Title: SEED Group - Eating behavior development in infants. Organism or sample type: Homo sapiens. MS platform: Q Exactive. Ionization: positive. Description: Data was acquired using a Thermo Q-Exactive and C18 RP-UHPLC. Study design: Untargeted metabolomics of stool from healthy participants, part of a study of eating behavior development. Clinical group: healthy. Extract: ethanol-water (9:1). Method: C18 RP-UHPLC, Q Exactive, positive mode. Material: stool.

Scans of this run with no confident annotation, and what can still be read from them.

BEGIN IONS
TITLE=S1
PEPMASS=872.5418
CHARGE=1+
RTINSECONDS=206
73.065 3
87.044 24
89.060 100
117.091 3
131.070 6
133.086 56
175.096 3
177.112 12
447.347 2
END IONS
[M+NH4]+ of C38H78O20, probably OCCOCCOCCOCCOCCOCCOCCOCCOCCOCCOCCOCCOCCOCCOCCOCCOCCOCCOCCO. Class: Organooxygen compounds.
Chance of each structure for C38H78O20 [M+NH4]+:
- OCCOCCOCCOCCOCCOCCOCCOCCOCCOCCOCCOCCOCCOCCOCCOCCOCCOCCOCCO: 0.73
- none of these: 0.27
Peak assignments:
- 177.112 = C8H17O4+
- 131.070 = C6H11O3+
- 89.060 = C4H9O2+
- 87.044 = C4H7O2+

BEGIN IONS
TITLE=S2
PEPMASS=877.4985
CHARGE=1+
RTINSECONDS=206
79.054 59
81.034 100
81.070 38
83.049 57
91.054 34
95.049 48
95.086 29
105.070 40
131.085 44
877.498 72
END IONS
C40H77O20+; most likely C20H38O10 as [2M+H]+. No structure assigned. This ion alone may not settle the call.
Peak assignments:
- 877.498 = C40H77O20+ (precursor)
- 131.085 = C10H11+
- 105.070 = C8H9+
- 95.086 = C7H11+
- 95.049 = C6H7O+
- 91.054 = C7H7+
- 83.049 = C5H7O+
- 81.070 = C6H9+
- 81.034 = C5H5O+
- 79.054 = C6H7+

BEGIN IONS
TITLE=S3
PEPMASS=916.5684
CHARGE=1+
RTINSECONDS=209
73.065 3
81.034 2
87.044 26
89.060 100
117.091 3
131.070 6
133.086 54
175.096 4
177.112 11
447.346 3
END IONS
[M+NH4]+ of C40H82O21, probably OCCOCCOCCOCCOCCOCCOCCOCCOCCOCCOCCOCCOCCOCCOCCOCCOCCOCCOCCOCCO. Class: Organooxygen compounds.
Chance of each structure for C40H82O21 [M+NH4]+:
- OCCOCCOCCOCCOCCOCCOCCOCCOCCOCCOCCOCCOCCOCCOCCOCCOCCOCCOCCOCCO: 0.77
- none of these: 0.23
Peak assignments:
- 177.112 = C8H17O4+
- 131.070 = C6H11O3+
- 89.060 = C4H9O2+
- 87.044 = C4H7O2+

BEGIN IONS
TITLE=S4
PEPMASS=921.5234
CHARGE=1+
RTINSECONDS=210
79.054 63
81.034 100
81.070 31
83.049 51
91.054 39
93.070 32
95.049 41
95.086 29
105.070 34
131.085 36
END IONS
Tentatively OCCOCCOCCOCCOCCOCCOCCOCCOCCOCCOCCOCCOCCOCCOCCOCCOCCOCCOCCOCCO (C40H82O21, [M+Na]+). A better scan would help confirm this.
Chance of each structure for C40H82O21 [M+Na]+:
- OCCOCCOCCOCCOCCOCCOCCOCCOCCOCCOCCOCCOCCOCCOCCOCCOCCOCCOCCOCCO: 0.60
- none of these: 0.40
Peak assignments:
- 131.085 = C10H11+
- 105.070 = C8H9+
- 95.086 = C7H11+
- 95.049 = C6H7O+
- 93.070 = C7H9+
- 91.054 = C7H7+
- 83.049 = C5H7O+
- 81.070 = C6H9+
- 81.034 = C5H5O+
- 79.054 = C6H7+

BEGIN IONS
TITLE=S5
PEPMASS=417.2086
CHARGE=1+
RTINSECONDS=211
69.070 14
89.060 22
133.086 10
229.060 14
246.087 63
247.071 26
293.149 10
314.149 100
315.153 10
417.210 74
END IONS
C18H34NaO9+; most likely C18H34O9 as [M+Na]+. No structure assigned. This ion alone may not settle the call.
Peak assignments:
- 417.210 = C18H34NaO9+ (precursor)
- 89.060 = C4H9O2+
- 69.070 = C5H9+

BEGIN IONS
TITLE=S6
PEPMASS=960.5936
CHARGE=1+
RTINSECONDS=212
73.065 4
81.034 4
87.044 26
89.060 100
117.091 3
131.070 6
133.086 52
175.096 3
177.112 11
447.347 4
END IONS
[M+NH4]+ of C42H86O22, probably OCCOCCOCCOCCOCCOCCOCCOCCOCCOCCOCCOCCOCCOCCOCCOCCOCCOCCOCCOCCOCCO. A better scan would help confirm this.
Chance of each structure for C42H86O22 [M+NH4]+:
- OCCOCCOCCOCCOCCOCCOCCOCCOCCOCCOCCOCCOCCOCCOCCOCCOCCOCCOCCOCCOCCO: 0.72
- none of these: 0.28
Peak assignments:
- 447.347 = C28H47O4+
- 177.112 = C8H17O4+
- 131.070 = C6H11O3+
- 89.060 = C4H9O2+
- 87.044 = C4H7O2+
- 81.034 = C5H5O+

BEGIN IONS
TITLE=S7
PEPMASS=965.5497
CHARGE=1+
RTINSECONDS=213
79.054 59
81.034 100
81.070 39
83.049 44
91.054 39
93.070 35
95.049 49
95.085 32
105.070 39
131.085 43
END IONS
C44H85O22+; most likely C22H42O11 as [2M+H]+. No structure assigned. This ion alone may not settle the call.
Peak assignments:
- 131.085 = C10H11+
- 105.070 = C8H9+
- 95.085 = C7H11+
- 95.049 = C6H7O+
- 93.070 = C7H9+
- 91.054 = C7H7+
- 83.049 = C5H7O+
- 81.070 = C6H9+
- 81.034 = C5H5O+
- 79.054 = C6H7+

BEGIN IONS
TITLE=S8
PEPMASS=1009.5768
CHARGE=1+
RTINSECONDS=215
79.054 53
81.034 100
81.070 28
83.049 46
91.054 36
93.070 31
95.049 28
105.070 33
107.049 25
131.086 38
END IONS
Tentatively OCCOCCOCCOCCOCCOCCOCCOCCOCCOCCOCCOCCOCCOCCOCCOCCOCCOCCOCCOCCOCCOCCO (C44H90O23, [M+Na]+). This ion alone may not settle the call.
Peak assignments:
- 131.086 = C10H11+
- 107.049 = C7H7O+
- 105.070 = C8H9+
- 95.049 = C6H7O+
- 93.070 = C7H9+
- 91.054 = C7H7+
- 83.049 = C5H7O+
- 81.070 = C6H9+
- 81.034 = C5H5O+
- 79.054 = C6H7+

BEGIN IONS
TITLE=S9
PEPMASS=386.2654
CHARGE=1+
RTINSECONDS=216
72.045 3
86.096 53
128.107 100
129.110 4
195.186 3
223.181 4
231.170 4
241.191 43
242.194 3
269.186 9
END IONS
C19H36N3O5+; most likely C19H35N3O5 as [M+H]+. No structure assigned. Class: Carboxylic acids and derivatives.
Peak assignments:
- 269.186 = C14H25N2O3+
- 241.191 = C13H25N2O2+
- 231.170 = C11H23N2O3+
- 128.107 = C7H14NO+
- 86.096 = C5H12N+

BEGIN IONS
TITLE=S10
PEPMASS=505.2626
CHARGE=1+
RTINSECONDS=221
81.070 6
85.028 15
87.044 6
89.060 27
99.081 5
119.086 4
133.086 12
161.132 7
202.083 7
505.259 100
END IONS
Fragments with one fitting formula: 161.132 C12H17+, 119.086 C9H11+, 99.081 C6H11O+, 89.060 C4H9O2+, 87.044 C4H7O2+, 85.028 C4H5O2+, 81.070 C6H9+. Commonly read as 89.060 (polyethylene glycol unit), though other structures fit.

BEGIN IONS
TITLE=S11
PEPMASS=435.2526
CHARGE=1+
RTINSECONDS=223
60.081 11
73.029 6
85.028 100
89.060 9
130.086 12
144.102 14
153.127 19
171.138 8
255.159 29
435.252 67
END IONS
Formula candidates: C20H39N2O6S+ (score 0.13, explains 98%). Fragments with one fitting formula: 89.060 C4H9O2+, 85.028 C4H5O2+, 73.029 C3H5O2+, 60.081 C3H10N+. Commonly read as 85.028 (the acylcarnitine marker), though other structures fit.

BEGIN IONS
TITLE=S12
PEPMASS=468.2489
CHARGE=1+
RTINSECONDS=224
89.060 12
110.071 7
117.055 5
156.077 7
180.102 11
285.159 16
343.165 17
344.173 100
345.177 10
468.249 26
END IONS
Tentative composition C26H34N3O5+. A better scan would help confirm this.
Peak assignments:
- 468.249 = C26H34N3O5+ (precursor)
- 344.173 = C19H24N2O4+•
- 343.165 = C19H23N2O4+
- 285.159 = C17H21N2O2+
- 180.102 = C10H14NO2+
- 156.077 = C6H10N3O2+
- 117.055 = C5H9O3+
- 110.071 = C5H8N3+

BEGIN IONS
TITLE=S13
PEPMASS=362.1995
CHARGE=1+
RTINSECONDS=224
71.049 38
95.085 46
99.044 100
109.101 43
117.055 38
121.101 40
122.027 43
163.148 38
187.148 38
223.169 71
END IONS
C17H32NO5S+; most likely C17H31NO5S as [M+H]+. No structure assigned.
Peak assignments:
- 223.169 = C14H23O2+
- 187.148 = C14H19+
- 163.148 = C12H19+
- 122.027 = C3H8NO2S+
- 121.101 = C9H13+
- 117.055 = C5H9O3+
- 109.101 = C8H13+
- 99.044 = C5H7O2+
- 95.085 = C7H11+
- 71.049 = C4H7O+

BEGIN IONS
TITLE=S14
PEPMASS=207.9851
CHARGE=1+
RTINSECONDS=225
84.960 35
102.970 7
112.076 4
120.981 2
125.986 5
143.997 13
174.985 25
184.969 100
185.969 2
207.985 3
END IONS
Reads as inorganic or metal-containing ion.

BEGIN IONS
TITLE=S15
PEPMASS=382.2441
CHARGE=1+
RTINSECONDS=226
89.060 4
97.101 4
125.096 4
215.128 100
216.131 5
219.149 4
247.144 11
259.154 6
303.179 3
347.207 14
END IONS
Losses from the precursor: H2O + NH3 to 347.207.
